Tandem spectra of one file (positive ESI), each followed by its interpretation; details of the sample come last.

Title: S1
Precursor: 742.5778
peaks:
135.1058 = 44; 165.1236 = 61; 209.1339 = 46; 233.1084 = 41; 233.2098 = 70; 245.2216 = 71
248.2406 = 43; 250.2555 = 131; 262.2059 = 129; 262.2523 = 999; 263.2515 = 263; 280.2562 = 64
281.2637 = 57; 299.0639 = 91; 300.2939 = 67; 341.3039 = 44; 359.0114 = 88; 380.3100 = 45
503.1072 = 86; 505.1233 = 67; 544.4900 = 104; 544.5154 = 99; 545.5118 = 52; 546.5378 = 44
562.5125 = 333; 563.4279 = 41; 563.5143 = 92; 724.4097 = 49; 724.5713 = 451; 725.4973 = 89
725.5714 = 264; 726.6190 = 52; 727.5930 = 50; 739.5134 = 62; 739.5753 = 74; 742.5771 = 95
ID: Losses from the precursor: H2O to 724.5713, C6H12O6 to 562.5125. C42H80NO9+; most likely C42H79NO9 as [M+H]+. No structure assigned. Class: Sphingolipids. tR 540 s.

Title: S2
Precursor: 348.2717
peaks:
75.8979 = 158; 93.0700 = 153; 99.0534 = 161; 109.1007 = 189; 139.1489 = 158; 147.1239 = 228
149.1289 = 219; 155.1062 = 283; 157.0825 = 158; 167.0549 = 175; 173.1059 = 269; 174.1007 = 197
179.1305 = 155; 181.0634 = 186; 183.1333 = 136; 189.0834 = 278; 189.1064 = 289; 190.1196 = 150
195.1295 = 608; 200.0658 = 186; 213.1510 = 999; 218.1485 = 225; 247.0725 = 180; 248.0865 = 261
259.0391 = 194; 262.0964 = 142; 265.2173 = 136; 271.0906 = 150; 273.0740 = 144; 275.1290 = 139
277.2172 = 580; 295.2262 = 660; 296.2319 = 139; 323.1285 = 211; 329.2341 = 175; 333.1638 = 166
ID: By mass alone: 147.1239 C5H15N4O+, 139.1489 C10H19+. Formula: undetermined. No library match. tR 250 s.

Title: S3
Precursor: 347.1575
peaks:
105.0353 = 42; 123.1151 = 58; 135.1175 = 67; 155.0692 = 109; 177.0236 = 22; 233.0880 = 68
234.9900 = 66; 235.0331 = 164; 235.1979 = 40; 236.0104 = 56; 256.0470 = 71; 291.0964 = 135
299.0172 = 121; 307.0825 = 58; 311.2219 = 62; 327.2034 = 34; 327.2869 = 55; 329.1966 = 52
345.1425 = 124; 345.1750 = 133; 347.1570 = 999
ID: Losses from the precursor: C4H8 to 291.0964. By mass alone: 135.1175 C10H15+. Formula: undetermined. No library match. tR 351 s.

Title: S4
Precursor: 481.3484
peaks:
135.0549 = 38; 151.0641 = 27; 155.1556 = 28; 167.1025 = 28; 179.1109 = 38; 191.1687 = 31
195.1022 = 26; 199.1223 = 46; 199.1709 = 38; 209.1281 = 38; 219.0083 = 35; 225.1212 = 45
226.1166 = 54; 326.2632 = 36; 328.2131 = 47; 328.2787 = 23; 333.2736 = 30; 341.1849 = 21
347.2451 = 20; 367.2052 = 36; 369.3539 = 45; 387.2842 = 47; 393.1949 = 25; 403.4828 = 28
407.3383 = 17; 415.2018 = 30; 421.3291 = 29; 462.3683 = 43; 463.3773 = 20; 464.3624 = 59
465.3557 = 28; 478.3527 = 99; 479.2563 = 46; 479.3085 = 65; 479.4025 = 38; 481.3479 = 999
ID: Losses from the precursor: C2H4O2 to 421.3291. By mass alone: 155.1556 C9H19N2+. Formula: undetermined. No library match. tR 463 s.

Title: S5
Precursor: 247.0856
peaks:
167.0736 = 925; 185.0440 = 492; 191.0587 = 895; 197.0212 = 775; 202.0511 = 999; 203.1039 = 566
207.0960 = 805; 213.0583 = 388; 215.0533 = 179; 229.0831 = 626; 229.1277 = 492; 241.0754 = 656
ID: Ranked ion formulas (unconfirmed): C16H11N2O+ (score 0.23, explains 37%). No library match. tR 224 s.

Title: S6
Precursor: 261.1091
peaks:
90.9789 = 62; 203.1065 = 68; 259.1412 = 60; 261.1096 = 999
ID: Ion formula probably C13H18NaO4+. tR 595 s.

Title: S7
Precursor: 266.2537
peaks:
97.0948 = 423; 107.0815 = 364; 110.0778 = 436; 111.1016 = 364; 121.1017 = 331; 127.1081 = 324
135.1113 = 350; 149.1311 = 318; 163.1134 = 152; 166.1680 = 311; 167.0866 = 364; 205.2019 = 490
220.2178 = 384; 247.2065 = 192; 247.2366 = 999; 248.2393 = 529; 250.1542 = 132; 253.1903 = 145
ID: By mass alone: 135.1113 C5H15N2O2+. Formula: undetermined. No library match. tR 463 s.

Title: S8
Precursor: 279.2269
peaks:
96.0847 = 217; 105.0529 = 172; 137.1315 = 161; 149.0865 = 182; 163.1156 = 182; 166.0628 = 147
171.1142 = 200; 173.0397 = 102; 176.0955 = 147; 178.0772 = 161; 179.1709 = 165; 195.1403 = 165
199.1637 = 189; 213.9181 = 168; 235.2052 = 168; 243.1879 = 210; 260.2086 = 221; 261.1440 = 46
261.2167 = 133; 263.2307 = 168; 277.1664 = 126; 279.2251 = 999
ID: Losses from the precursor: H2O to 261.2167. By mass alone: 105.0529 C4H9O3+. Formula: undetermined. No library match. tR 339 s.

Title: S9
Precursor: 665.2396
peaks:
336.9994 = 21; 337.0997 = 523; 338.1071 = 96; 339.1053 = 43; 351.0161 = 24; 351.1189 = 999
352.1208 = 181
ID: Ranked ion formulas (unconfirmed): C32H41O15+ (score 0.35, explains 100%); C30H42NaO15+ (score 0.09, explains 100%). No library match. tR 342 s.

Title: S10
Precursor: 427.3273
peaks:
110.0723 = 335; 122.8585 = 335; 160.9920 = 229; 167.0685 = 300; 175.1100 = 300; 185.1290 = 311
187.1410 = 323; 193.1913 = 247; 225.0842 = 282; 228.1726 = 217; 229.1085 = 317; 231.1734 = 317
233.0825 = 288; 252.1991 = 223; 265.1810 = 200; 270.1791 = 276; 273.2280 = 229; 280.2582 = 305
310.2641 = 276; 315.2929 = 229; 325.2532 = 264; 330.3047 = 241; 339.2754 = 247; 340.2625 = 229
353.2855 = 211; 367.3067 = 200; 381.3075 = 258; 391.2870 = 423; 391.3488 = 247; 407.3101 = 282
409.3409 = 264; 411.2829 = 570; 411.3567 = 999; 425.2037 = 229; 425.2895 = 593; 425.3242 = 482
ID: Losses from the precursor: HCl to 391.3488, C2H4O2 to 367.3067. Formula: undetermined. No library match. tR 434 s.

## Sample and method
Source given for the study: environmental samples
Instrument: maXis
Sample metadata: treatment: cadaver decomposition; method: reverse phase C18, positive ESI, maXis II; material: soil swab near human cadaver; setting: semi-arid steppe facility
Dataset: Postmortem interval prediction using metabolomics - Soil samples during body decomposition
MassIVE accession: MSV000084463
